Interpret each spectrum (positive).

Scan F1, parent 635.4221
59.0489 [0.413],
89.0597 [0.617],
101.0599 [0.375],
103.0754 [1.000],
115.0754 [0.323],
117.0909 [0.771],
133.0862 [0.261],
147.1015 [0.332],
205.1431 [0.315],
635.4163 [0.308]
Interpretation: By mass alone: 89.0597 C4H9O2+, 59.0489 C3H7O+. Candidate ion formulas, none certain: C36H59O9+ (score 0.27, explains 96%). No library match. tR 2449 s.

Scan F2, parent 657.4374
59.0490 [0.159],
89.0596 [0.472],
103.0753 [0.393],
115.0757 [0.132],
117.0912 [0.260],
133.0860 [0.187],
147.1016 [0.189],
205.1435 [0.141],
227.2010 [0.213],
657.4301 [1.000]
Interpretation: By mass alone: 89.0596 C4H9O2+, 59.0490 C3H7O+. Candidate ion formulas, none certain: C37H62NaO8+ (score 0.16, explains 96%). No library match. tR 2450 s.

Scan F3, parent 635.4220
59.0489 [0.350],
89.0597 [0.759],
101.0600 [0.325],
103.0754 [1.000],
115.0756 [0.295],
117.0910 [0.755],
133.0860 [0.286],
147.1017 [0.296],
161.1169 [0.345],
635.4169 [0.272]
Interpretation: By mass alone: 89.0597 C4H9O2+, 59.0489 C3H7O+. Candidate ion formulas, none certain: C36H59O9+ (score 0.26, explains 96%). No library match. tR 2450 s.

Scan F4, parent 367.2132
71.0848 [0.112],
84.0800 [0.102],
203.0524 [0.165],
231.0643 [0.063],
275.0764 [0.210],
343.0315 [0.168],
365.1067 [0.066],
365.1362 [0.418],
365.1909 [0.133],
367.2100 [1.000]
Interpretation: By mass alone: 84.0800 C5H10N+, 71.0848 C5H11+. Formula: undetermined. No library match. tR 2451 s.

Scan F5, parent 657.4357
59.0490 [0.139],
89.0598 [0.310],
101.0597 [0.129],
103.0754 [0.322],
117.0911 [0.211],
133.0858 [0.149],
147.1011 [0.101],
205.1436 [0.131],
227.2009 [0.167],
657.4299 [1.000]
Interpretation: By mass alone: 89.0598 C4H9O2+, 59.0490 C3H7O+. Candidate ion formulas, none certain: C37H62NaO8+ (score 0.11, explains 100%). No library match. tR 2453 s.

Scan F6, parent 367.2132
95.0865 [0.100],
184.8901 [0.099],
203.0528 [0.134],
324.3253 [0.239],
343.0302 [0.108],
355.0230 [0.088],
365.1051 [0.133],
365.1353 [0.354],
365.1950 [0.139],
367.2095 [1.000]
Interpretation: By mass alone: 95.0865 C7H11+. Formula: undetermined. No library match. tR 2453 s.

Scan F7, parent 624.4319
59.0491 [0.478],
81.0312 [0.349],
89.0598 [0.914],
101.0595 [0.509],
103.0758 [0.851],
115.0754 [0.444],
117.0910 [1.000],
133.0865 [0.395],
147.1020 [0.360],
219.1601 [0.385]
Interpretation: By mass alone: 133.0865 C6H13O3+, 89.0598 C4H9O2+, 59.0491 C3H7O+. Candidate ion formulas, none certain: C31H63NO9P+ (score 0.15, explains 95%). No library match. tR 2455 s.

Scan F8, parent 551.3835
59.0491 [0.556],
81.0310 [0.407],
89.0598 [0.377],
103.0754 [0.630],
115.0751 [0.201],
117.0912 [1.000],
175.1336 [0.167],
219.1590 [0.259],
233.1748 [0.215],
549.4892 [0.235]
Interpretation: By mass alone: 89.0598 C4H9O2+, 59.0491 C3H7O+. Formula: undetermined. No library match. tR 2456 s.

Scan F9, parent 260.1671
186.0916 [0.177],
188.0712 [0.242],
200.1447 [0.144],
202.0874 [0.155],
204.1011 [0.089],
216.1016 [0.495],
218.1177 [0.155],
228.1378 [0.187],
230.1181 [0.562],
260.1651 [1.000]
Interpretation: Likely formula C16H21NO2 ([M+H]+, ion C16H22NO2+). (p = 0.82). tR 2456 s.
Peak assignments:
- 260.1651: C16H22NO2+ precursor
- 230.1181: C14H16NO2+ loss of C2H6
- 228.1378: C15H18NO+ loss of CH4O
- 218.1177: C13H16NO2+ loss of C3H6
- 216.1016: C13H14NO2+ loss of C3H8
- 204.1011: C12H14NO2+ loss of C4H8
- 202.0874: C12H12NO2+ loss of C4H10
- 200.1447: C14H18N+ loss of C2H4O2
- 188.0712: C11H10NO2+ loss of C5H12
- 186.0916: C12H12NO+ loss of C4H10O

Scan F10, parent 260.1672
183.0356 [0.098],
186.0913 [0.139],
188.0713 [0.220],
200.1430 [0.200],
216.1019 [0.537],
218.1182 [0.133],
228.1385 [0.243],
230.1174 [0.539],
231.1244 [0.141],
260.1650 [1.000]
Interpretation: Likely formula C16H21NO2 ([M+H]+, ion C16H22NO2+). (p = 0.83). tR 2457 s.
Peak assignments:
- 260.1650: C16H22NO2+ precursor
- 231.1244: C14H17NO2+•
- 230.1174: C14H16NO2+ loss of C2H6
- 228.1385: C15H18NO+ loss of CH4O
- 218.1182: C13H16NO2+ loss of C3H6
- 216.1019: C13H14NO2+ loss of C3H8
- 200.1430: C14H18N+ loss of C2H4O2
- 188.0713: C11H10NO2+ loss of C5H12
- 186.0913: C12H12NO+ loss of C4H10O

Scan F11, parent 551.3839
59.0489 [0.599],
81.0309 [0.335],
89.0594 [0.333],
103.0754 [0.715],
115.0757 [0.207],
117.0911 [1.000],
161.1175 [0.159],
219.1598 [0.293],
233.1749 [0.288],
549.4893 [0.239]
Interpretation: By mass alone: 89.0594 C4H9O2+, 59.0489 C3H7O+. Formula: undetermined. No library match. tR 2458 s.

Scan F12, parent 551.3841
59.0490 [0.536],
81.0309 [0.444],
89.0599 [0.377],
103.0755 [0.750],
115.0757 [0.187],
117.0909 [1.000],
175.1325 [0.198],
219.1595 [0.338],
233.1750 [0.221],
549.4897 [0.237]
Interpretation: By mass alone: 89.0599 C4H9O2+, 59.0490 C3H7O+. Formula: undetermined. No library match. tR 2459 s.

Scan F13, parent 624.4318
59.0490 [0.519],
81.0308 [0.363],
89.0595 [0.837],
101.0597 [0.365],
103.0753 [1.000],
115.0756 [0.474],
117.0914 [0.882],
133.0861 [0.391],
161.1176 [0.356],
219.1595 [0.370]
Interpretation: By mass alone: 89.0595 C4H9O2+, 59.0490 C3H7O+. Candidate ion formulas, none certain: C31H63NO9P+ (score 0.33, explains 92%). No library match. tR 2459 s.

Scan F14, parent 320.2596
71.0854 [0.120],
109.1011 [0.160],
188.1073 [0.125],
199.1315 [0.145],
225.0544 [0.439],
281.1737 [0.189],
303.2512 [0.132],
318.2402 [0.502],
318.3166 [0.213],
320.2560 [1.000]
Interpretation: Best ion formula, uncertain: C18H35NNaO2+. Another ion of the same compound would help confirm this. tR 2460 s.

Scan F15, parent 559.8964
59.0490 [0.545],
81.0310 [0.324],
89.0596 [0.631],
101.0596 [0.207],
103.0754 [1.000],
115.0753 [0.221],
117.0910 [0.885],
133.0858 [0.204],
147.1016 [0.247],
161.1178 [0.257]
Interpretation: By mass alone: 161.1178 C8H17O3+, 89.0596 C4H9O2+, 59.0490 C3H7O+. Formula: undetermined. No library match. tR 2461 s.

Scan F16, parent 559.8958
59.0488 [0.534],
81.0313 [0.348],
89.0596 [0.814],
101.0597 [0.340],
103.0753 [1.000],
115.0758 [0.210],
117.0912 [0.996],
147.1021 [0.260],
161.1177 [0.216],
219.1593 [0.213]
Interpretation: By mass alone: 89.0596 C4H9O2+, 59.0488 C3H7O+. Formula: undetermined. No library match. tR 2463 s.

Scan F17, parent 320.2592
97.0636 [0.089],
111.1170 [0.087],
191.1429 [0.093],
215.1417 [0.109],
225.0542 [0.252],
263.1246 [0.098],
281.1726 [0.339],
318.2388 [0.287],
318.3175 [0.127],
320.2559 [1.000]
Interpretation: The ion is C18H35NNaO2+. Another ion of the same compound would help confirm this. tR 2464 s.

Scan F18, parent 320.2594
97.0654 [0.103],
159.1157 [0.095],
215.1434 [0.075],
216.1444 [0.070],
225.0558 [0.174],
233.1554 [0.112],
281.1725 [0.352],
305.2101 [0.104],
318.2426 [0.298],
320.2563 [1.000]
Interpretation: The ion is C18H35NNaO2+. Another ion of the same compound would help confirm this. tR 2465 s.

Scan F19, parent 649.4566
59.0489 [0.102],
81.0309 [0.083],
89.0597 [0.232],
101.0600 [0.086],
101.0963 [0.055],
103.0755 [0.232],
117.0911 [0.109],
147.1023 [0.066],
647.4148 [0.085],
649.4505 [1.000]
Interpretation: By mass alone: 147.1023 C7H15O3+, 89.0597 C4H9O2+, 59.0489 C3H7O+. Formula: undetermined. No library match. tR 2466 s.

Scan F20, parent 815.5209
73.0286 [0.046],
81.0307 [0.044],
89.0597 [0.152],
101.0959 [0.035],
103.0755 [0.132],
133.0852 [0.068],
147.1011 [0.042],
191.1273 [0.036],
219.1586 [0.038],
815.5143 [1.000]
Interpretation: By mass alone: 89.0597 C4H9O2+, 73.0286 C3H5O2+. Formula: undetermined. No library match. tR 2467 s.

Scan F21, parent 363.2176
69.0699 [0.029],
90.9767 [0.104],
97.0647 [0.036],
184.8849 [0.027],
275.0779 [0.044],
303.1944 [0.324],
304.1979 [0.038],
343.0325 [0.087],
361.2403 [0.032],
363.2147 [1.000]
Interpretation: Neutral losses: C2H4O2 to 303.1944. By mass alone: 69.0699 C5H9+. Formula: undetermined. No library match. tR 2467 s.

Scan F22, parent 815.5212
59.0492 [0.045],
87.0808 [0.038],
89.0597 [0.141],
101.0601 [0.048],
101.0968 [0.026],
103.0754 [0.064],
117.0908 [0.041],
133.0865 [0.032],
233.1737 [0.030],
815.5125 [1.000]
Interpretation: Best ion formula, uncertain: C41H76NaO14+. Another ion of the same compound would help confirm this. (p = 0.60). tR 2469 s.
Peak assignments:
- 815.5125: C41H76NaO14+ precursor
- 233.1737: C12H25O4+
- 133.0865: C6H13O3+
- 117.0908: C6H13O2+
- 103.0754: C5H11O2+
- 101.0968: C6H13O+
- 101.0601: C5H9O2+
- 89.0597: C4H9O2+
- 87.0808: C5H11O+
- 59.0492: C3H7O+

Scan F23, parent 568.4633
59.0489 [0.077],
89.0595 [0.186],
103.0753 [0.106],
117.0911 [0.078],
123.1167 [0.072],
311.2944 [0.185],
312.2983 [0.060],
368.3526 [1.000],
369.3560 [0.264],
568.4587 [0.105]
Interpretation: Likely formula C33H61NO6 ([M+H]+, ion C33H62NO6+). (p = 0.84). tR 2469 s.
Peak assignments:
- 568.4587: C33H62NO6+ precursor
- 368.3526: C23H46NO2+
- 311.2944: C20H39O2+
- 123.1167: C9H15+
- 117.0911: C6H13O2+
- 103.0753: C5H11O2+
- 59.0489: C3H7O+
Candidates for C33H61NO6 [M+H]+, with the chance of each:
- CCCCCCCCCCCCCCCCCC(=O)OCCN1C(C)(C)CC(OC(=O)CCC(=O)O)CC1(C)C (in silico) (0.22)
- something else (0.78)

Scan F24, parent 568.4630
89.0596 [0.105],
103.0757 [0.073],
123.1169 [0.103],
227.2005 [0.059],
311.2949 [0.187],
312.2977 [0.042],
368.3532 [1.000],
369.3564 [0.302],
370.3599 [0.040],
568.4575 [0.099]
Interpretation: Likely formula C33H61NO6 ([M+H]+, ion C33H62NO6+). (p = 0.86). tR 2471 s.
Peak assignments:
- 568.4575: C33H62NO6+ precursor
- 368.3532: C23H46NO2+
- 311.2949: C20H39O2+
- 227.2005: C14H27O2+
- 123.1169: C9H15+
- 103.0757: C5H11O2+
Candidates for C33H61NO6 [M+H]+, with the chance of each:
- CCCCCCCCCCCCCCCCCC(=O)OCCN1C(C)(C)CC(OC(=O)CCC(=O)O)CC1(C)C (in silico) (0.22)
- something else (0.78)

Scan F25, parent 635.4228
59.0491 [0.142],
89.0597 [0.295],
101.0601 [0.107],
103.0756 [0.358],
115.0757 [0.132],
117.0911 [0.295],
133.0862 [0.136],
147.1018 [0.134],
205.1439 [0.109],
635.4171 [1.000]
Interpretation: By mass alone: 89.0597 C4H9O2+, 59.0491 C3H7O+. Candidate ion formulas, none certain: C36H59O9+ (score 0.29, explains 92%). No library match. tR 2472 s.

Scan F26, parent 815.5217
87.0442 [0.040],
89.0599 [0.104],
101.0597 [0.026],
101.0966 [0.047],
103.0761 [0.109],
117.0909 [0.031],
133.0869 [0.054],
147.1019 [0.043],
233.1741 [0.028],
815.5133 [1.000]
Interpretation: Best ion formula, uncertain: C41H76NaO14+. Another ion of the same compound would help confirm this. (p = 0.69). tR 2473 s.
Peak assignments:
- 815.5133: C41H76NaO14+ precursor
- 233.1741: C12H25O4+
- 147.1019: C7H15O3+
- 133.0869: C6H13O3+
- 117.0909: C6H13O2+
- 103.0761: C5H11O2+
- 101.0966: C6H13O+
- 101.0597: C5H9O2+
- 89.0599: C4H9O2+
- 87.0442: C4H7O2+

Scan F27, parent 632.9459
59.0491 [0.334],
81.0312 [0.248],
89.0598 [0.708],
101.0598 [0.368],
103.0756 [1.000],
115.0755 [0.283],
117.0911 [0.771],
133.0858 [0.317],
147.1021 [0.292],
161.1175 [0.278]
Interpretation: By mass alone: 147.1021 C7H15O3+, 89.0598 C4H9O2+, 59.0491 C3H7O+. Formula: undetermined. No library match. tR 2474 s.

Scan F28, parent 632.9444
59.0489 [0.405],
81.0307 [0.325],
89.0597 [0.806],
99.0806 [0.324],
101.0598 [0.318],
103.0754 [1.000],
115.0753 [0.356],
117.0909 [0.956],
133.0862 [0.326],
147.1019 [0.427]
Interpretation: By mass alone: 89.0597 C4H9O2+, 59.0489 C3H7O+. Formula: undetermined. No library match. tR 2474 s.

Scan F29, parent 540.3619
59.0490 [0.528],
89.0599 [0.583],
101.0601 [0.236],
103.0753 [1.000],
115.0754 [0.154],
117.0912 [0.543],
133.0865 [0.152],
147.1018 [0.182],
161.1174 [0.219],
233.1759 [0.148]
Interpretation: By mass alone: 133.0865 C6H13O3+, 89.0599 C4H9O2+, 59.0490 C3H7O+. Candidate ion formulas, none certain: C29H50NO8+ (score 0.11, explains 94%). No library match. tR 2477 s.

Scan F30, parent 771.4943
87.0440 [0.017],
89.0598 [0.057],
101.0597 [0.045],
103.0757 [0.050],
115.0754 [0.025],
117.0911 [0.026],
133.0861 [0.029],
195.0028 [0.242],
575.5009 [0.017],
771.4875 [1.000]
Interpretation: By mass alone: 89.0598 C4H9O2+, 87.0440 C4H7O2+. Formula: undetermined. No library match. tR 2479 s.

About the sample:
Source: Nocardia
Mass spectrometer: maXis
Preparation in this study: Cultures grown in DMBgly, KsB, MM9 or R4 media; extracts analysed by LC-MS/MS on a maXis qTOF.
Medium: MM9
Strain: IFM0406
Project: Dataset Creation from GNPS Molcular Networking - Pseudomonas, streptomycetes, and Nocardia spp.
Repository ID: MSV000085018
